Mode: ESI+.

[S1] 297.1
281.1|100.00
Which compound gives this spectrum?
Reads as siloxane background ion. This scan alone may not settle the call. Estimated probability 0.93. Observed at 2523 s. Collision energy 35.

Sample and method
Listed for the study as a whole: Physcomitrium patens, blank sample
Mass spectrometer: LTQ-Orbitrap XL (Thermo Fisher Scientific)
Sample: organism: Physcomitrium patens; treatment: control; strain: Gransden; tissue: gametophore
Study: Physcomitrella patens metabolite analysis using stable isotopes
